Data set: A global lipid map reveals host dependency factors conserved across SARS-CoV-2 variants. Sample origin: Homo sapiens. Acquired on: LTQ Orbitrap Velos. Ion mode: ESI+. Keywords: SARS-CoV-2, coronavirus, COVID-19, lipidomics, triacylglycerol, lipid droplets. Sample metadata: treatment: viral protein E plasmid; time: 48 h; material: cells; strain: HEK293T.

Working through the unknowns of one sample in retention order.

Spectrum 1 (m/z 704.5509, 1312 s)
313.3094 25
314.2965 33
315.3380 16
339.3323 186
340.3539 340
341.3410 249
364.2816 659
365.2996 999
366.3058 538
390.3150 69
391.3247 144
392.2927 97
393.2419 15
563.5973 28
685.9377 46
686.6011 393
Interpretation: Ion formula probably C39H77NO7P+. The selected precursor is its M+2 isotope peak.

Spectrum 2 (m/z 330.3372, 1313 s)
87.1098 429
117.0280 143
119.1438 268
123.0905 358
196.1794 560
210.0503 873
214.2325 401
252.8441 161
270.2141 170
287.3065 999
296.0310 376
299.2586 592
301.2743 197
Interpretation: Ion formula probably C20H44NO2+. Much of the strong signal is not assigned to this ion.

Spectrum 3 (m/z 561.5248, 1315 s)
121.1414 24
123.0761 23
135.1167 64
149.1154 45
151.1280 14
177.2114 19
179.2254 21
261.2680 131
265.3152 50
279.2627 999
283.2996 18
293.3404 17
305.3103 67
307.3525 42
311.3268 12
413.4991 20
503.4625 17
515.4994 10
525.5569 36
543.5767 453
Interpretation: Ion formula probably C37H69O3+. A better scan would help confirm this. Much of the strong signal is not assigned to this ion.

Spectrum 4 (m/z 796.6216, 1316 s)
184.0079 999
510.3933 17
613.5839 30
655.5289 915
735.8935 41
736.5656 222 C43H79NO6P+ loss of C3H8O
737.5600 174
753.5095 10
Interpretation: Tentatively the lipid PC 38:2 (C46H88NO8P, [M+H-H2O]+). Confidence 0.63.

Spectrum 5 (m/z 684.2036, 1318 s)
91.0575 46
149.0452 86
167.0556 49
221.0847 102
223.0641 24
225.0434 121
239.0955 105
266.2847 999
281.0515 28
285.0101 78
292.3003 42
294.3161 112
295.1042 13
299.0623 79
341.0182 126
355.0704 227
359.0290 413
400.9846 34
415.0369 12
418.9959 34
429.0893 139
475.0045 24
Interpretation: Reads as siloxane background ion. Confidence 0.95.

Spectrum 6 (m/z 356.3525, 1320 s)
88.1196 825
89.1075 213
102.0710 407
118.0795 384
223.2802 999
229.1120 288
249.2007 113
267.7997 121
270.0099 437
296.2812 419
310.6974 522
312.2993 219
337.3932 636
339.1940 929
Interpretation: Ion formula probably C22H46NO2+. Much of the strong signal is not assigned to this ion.

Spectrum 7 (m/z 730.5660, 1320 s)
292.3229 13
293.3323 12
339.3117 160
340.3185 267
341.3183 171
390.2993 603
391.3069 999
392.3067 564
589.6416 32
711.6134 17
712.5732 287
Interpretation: Ion formula probably C41H79NO7P+. The selected precursor is its M+2 isotope peak.

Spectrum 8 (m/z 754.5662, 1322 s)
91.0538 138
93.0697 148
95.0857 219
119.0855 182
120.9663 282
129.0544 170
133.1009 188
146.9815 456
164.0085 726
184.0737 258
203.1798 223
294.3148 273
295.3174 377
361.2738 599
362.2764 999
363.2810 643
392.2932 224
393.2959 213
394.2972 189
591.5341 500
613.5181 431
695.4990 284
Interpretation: Low-mass fragments fit 133.1009 C10H13+, 129.0544 C6H9O3+, 119.0855 C9H11+, 95.0857 C7H11+, 93.0697 C7H9+, 91.0538 C7H7+. No confident formula. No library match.

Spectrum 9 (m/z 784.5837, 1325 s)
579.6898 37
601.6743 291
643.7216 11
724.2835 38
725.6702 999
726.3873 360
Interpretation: Ion formula probably C42H84NNaO8P+. A better scan would help confirm this. Much of the strong signal is not assigned to this ion.

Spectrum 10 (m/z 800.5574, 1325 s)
93.0700 32
95.0857 53 C7H11+
97.0649 39
109.1013 37
120.9663 380
121.1014 42 C9H13+
135.1171 35
145.9981 73 C2H6NNaO3P+
162.9559 34
164.0087 484 C2H8NNaO4P+
176.9926 41 C3H7NaO5P+
184.0737 999
307.3001 170 C21H39O+
414.2747 33
427.2592 25
445.2698 62 C21H43NaO6P+
489.2383 219 C25H39NaO6P+
637.5565 80 C43H73O3+ loss of C2H7NNaO4P
659.5385 289
677.5488 52
757.5154 354 C43H75NaO7P+ loss of C2H5N
800.5536 44 C45H80NNaO7P+ (precursor)
Interpretation: Ion formula probably C45H80NNaO7P+. Class: Glycerophospholipids. Confidence 0.74.

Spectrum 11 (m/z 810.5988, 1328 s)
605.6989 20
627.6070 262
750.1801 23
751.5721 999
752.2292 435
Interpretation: The ion is C44H86NNaO8P+. A better scan would help confirm this. Much of the strong signal is not assigned to this ion.

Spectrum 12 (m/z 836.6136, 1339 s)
95.0857 21
97.1012 14
109.1013 12
111.1170 11
121.1017 11
135.1169 12
146.9617 11
146.9821 999 C2H5NaO4P+
184.0737 64
265.2531 22
293.2845 29
467.2545 49 C23H41NaO6P+
495.2859 17
504.3459 15
532.3774 12
631.5670 416 C41H75O4+
652.5923 14
653.5490 658
777.5414 178 C43H79NaO8P+ loss of C3H9N
836.6164 64 C46H88NNaO8P+ (precursor)
Interpretation: Likely formula C46H88NO8P ([M+Na]+, ion C46H88NNaO8P+). Class: Glycerophospholipids. A better scan would help confirm this. Confidence 0.82.

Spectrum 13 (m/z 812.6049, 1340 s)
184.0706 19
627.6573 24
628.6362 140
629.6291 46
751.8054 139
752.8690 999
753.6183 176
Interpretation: Ion formula probably C44H86NNaO8P+. The selected precursor is its M+2 isotope peak.

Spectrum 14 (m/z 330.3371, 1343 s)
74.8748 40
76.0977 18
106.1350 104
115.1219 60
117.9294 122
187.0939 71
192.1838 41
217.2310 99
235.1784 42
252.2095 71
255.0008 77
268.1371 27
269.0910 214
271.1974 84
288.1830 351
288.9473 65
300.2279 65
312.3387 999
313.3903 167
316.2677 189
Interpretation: The ion is C20H44NO2+. Much of the strong signal is not assigned to this ion.

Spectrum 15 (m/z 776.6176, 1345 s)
184.0287 999 C8H9O3P+•
386.3535 14
392.3173 12
412.2953 11
492.3981 10
511.3514 12
524.4223 13
635.6602 32
650.6780 12
651.6083 105
652.6896 47
653.6556 15
732.5780 25
733.5424 331
776.6124 12 C43H87NO8P+ (precursor)
Interpretation: Tentatively the lipid PC 35:0 (C43H86NO8P, [M+H]+). A better scan would help confirm this. Confidence 0.69.

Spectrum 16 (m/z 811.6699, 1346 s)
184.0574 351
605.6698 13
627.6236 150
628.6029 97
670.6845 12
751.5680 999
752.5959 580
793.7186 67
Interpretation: Ion formula probably C47H92N2O6P+. A better scan would help confirm this. Much of the strong signal is not assigned to this ion.

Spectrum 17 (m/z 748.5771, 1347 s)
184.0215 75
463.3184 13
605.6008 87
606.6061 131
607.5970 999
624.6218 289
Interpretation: Ion formula probably C41H81NO8P+. The selected precursor is its M+2 isotope peak. Confidence 0.72.

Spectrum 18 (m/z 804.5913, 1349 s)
184.0550 91
185.1133 17
294.3686 45
392.3211 999
413.2851 517 C30H37O+
446.3660 27
536.3801 14
605.5549 224 C42H71NO+•
663.6218 34
744.6038 21
745.7601 234
746.5764 969
760.4131 12
761.5662 14
786.5781 161 C47H81NO6P+ loss of H2O
Interpretation: The ion is C47H83NO7P+. Class: Glycerophospholipids. A better scan would help confirm this. Confidence 0.96.

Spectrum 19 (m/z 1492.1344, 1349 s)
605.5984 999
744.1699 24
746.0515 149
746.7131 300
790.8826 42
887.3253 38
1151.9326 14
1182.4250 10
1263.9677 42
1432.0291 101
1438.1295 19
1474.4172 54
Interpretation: Ion formula probably C82H161N2O16P2+. This ion alone may not settle the call. Much of the strong signal is not assigned to this ion.

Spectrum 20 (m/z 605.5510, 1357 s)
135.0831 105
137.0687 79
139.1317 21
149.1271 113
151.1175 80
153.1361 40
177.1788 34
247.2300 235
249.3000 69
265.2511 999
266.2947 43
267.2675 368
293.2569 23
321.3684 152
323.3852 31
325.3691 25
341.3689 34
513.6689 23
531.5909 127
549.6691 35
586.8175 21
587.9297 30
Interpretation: Ion formula probably C39H73O4+.

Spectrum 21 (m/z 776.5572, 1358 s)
93.0700 52 C7H9+
95.0856 81 C7H11+
97.0649 53 C6H9O+
109.1012 54 C8H13+
120.9663 483
121.1013 77 C9H13+
135.1170 58 C10H15+
145.9980 107 C2H6NNaO3P+
164.0086 666 C2H8NNaO4P+
176.9926 41 C3H7NaO5P+
184.0736 999
279.2686 182 C19H35O+
307.3002 70 C21H39O+
311.2951 140 C20H39O2+
417.2387 60 C19H39NaO6P+
465.2380 74 C23H39NaO6P+
493.2695 201 C25H43NaO6P+
613.5562 135 C41H73O3+ loss of C2H7NNaO4P
635.5379 322 C41H72NaO3+ loss of C2H8NO4P
653.5499 58
733.5150 581 C41H75NaO7P+ loss of C2H5N
776.5605 48 C43H80NNaO7P+ (precursor)
Interpretation: Ion formula probably C43H80NNaO7P+. Confidence 0.54.

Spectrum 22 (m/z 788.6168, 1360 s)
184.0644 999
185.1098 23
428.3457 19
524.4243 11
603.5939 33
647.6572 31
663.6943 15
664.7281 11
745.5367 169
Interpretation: Ion formula probably C44H87NO8P+. A better scan would help confirm this. Confidence 0.66.
